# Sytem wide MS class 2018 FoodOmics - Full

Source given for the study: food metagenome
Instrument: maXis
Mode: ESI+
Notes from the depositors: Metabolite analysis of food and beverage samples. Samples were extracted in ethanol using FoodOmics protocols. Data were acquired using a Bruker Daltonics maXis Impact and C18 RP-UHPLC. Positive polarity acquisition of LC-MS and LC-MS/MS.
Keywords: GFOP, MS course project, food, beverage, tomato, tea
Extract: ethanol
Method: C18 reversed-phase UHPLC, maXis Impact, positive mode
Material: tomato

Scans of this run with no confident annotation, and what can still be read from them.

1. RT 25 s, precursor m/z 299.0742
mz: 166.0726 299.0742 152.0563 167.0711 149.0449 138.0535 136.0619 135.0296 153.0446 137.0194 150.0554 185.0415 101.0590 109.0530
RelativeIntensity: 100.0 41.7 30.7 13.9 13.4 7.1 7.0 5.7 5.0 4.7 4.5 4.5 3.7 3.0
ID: Fragments with one fitting formula: 166.0726 C6H8N5O+, 149.0449 C5H9O5+, 136.0619 C5H6N5+.

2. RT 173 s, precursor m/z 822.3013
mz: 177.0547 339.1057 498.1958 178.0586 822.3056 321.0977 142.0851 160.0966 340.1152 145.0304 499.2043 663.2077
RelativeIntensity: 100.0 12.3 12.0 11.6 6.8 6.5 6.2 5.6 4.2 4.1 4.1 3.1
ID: Losses from the precursor: C12H20O10 to 498.1958. Fragments with one fitting formula: 160.0966 C7H14NO3+.

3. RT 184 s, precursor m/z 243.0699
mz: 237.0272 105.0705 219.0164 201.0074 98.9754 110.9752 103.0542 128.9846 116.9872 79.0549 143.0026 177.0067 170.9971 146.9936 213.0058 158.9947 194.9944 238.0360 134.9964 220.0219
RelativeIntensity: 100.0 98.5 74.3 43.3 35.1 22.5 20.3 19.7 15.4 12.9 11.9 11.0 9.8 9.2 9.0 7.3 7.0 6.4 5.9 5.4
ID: Fragments with one fitting formula: 105.0705 C8H9+, 103.0542 C8H7+, 79.0549 C6H7+.

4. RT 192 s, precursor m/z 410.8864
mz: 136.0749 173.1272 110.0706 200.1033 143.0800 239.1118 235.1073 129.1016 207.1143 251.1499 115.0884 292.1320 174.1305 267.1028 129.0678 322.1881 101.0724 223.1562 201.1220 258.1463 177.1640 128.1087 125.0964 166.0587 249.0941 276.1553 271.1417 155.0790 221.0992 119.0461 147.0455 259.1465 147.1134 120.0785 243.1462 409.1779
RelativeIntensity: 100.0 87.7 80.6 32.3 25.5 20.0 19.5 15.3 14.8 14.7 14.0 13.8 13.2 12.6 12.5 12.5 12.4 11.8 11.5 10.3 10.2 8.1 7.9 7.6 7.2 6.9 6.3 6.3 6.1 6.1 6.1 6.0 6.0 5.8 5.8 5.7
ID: Fragments with one fitting formula: 147.1134 C6H15N2O2+, 125.0964 C8H13O+.

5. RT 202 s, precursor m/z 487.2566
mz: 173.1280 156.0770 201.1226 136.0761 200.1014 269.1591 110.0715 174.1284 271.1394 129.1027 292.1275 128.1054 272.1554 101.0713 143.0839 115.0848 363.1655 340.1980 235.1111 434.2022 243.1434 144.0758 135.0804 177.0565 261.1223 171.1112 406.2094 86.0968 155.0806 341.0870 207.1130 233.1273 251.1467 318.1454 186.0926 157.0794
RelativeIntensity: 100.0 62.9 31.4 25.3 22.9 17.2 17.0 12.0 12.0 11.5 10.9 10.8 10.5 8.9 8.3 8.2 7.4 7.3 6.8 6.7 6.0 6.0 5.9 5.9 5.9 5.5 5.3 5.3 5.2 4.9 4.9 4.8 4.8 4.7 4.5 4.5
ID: Fragments with one fitting formula: 156.0770 C6H10N3O2+, 136.0761 C8H10NO+, 135.0804 C9H11O+, 129.1027 C6H13N2O+, 110.0715 C5H8N3+, 101.0713 C4H9N2O+, 86.0968 C5H12N+. Often a marker: 136.0761 (tyrosine immonium), 110.0715 (histidine immonium); isomers are possible.

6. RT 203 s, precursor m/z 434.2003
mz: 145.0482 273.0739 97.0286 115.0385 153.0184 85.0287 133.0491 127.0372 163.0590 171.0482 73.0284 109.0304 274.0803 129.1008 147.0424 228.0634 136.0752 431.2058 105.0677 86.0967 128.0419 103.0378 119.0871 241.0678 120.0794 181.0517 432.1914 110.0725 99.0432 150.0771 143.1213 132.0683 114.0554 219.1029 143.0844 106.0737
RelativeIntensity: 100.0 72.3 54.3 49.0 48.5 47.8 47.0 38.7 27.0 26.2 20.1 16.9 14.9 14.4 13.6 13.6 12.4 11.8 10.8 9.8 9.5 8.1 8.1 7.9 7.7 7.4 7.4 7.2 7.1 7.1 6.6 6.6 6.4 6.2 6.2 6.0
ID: The ion is C19H32NO10+.

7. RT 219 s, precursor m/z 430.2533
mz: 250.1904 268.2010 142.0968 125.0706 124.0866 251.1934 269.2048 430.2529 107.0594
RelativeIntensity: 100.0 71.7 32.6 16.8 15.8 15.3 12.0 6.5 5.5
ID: Ion C20H36N3O7+, likely [M+H]+ of C20H35N3O7; structure open.

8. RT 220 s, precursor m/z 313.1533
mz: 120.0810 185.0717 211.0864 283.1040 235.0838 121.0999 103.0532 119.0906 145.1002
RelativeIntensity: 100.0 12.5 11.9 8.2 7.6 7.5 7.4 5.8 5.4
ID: [M+H]+ of C18H20N2O3; probably Phe-Phe, NC(Cc1ccccc1)C(=O)NC(Cc1ccccc1)C(=O)O or a near isomer. Likely class: Carboxylic acids and derivatives.
Peaks:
- 120.0810 C8H10N+ loss of C10H11NO3
- 185.0717 C11H9N2O+ loss of C7H12O2
- 211.0864 C13H11N2O+ loss of C5H10O2
Structure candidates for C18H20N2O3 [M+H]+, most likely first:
- Phe-Phe, NC(Cc1ccccc1)C(=O)NC(Cc1ccccc1)C(=O)O: 0.90
- none of these: 0.10

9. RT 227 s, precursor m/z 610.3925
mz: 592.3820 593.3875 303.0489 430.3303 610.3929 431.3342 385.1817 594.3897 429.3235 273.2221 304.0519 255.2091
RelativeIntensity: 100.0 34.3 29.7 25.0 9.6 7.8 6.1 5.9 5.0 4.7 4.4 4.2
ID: Ion C33H56NO9+, likely [M+H]+ of C33H55NO9; structure open.

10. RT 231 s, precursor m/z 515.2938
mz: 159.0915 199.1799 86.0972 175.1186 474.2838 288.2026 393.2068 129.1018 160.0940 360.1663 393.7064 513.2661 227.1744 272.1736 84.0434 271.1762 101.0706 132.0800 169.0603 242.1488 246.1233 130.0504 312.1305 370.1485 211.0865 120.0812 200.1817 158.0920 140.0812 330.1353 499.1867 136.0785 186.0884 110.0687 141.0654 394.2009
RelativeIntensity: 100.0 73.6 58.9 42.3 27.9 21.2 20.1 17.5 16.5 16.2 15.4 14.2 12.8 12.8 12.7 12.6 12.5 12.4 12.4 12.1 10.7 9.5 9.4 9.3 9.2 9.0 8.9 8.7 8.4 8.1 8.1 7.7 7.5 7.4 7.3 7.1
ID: Fragments with one fitting formula: 169.0603 C7H9N2O3+, 159.0915 C10H11N2+, 158.0920 C6H12N3O2+, 141.0654 C6H9N2O2+, 130.0504 C5H8NO3+, 120.0812 C8H10N+, 101.0706 C4H9N2O+. Often a marker: 159.0915 (tryptophan immonium); isomers are possible.

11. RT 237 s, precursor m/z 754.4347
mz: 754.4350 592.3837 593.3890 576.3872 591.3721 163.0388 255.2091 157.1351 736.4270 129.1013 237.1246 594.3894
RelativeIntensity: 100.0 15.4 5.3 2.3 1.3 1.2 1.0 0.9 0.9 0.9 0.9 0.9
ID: Tentatively the lipid Hex2Cer 25:3;O2 (C37H65NO13, [M+Na]+).
Peaks:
- 163.0388 C9H7O3+
- 237.1246 C15H18NaO+
- 576.3872 C31H55NNaO7+ loss of C6H10O6
- 736.4270 C37H63NNaO12+ loss of H2O
- 754.4350 precursor

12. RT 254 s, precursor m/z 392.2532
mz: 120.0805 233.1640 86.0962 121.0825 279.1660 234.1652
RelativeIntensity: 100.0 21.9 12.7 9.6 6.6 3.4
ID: Tentatively Phe-Leu-Ile, CCC(C)C(NC(=O)C(CC(C)C)NC(=O)C(N)Cc1ccccc1)C(=O)O or a related isomer (C21H33N3O4, [M+H]+). Likely class: Polypeptides.
Peaks:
- 86.0962 C5H12N+
- 120.0805 C8H10N+

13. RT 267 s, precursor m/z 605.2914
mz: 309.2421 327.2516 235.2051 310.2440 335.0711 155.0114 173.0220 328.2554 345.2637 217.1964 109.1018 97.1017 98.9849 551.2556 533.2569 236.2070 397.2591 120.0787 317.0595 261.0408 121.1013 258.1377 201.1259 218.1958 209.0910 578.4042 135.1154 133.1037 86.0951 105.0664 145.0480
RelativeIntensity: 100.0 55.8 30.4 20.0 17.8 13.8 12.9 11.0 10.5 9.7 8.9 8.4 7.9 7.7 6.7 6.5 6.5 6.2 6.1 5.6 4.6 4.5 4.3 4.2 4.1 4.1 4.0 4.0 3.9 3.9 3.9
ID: Fragments with one fitting formula: 109.1018 C8H13+, 97.1017 C7H13+.

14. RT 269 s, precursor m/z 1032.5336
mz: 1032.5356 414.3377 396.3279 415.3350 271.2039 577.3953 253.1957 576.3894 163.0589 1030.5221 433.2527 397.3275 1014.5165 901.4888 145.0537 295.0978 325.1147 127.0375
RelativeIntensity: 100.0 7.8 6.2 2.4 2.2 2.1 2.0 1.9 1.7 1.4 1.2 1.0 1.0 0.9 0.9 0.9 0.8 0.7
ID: Tentatively CC1CC(O)C2C(C)C3C(CC4C5CC=C6CC(OC7OC(CO)C(OC8OC(CO)C(O)C(OC9OCC(O)C(O)C9O)C8OC8OC(CO)C(O)C(O)C8O)C(O)C7O)CCC6(C)C5CCC43C)N2C1 or a related isomer (C50H81NO21, [M+H]+). Likely class: Steroids and steroid derivatives.
Peaks:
- 253.1957 C19H25+
- 295.0978 C18H15O4+
- 325.1147 C15H19NO7+•
- 396.3279 C27H42NO+
- 414.3377 C27H44NO2+
- 415.3350 C31H43+
- 433.2527 C32H33O+
- 576.3894 C33H54NO7+
- 577.3953 C30H57O10+
- 901.4888 C41H75NO20+•
- 1032.5356 precursor
Structure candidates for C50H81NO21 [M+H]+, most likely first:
- Dehydrotomatine, CC1CCC2(NC1)OC1CC3C4CC=C5CC(OC6OC(CO)C(OC7OC(CO)C(O)C(OC8OCC(O)C(O)C8O)C7OC7OC(CO)C(O)C(O)C7O)C(O)C6O)CCC5(C)C4CCC3(C)C1C2C: 0.29
- CC1CCC2(C)C(=NC1)OC1CC3C4CCC5CC(OC6OC(CO)C(OC7OC(CO)C(O)C(OC8OCC(O)C(O)C8O)C7OC7OC(CO)C(O)C(O)C7O)C(O)C6O)CCC5(C)C4CCC3(C)C12: 0.09
- CC1CC(O)C2C(C)C3C(CC4C5CC=C6CC(OC7OC(CO)C(OC8OC(CO)C(O)C(OC9OCC(O)C(O)C9O)C8OC8OC(CO)C(O)C(O)C8O)C(O)C7O)CCC6(C)C5CCC43C)N2C1: 0.06
- none of these: 0.56

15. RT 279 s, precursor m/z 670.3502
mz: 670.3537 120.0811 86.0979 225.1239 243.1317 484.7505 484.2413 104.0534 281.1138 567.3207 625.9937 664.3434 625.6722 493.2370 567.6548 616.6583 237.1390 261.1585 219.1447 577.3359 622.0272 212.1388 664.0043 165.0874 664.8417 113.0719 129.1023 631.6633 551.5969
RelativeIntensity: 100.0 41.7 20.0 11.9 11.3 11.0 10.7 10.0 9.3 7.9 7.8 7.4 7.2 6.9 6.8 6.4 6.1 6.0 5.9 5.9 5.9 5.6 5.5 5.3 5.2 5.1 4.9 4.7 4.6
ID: Fragments with one fitting formula: 129.1023 C6H13N2O+, 120.0811 C8H10N+. Often a marker: 120.0811 (phenylalanine immonium); isomers are possible.

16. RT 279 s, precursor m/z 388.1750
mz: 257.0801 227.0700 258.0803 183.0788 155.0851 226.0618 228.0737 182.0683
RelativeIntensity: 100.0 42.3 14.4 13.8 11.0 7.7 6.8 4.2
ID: Ion C21H26NO6+, likely [M+NH4]+ of C21H22O6; structure open.
Peaks:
- 155.0851 C12H11+
- 227.0700 C14H11O3+ loss of C7H15NO3
- 257.0801 C15H13O4+ loss of C6H13NO2
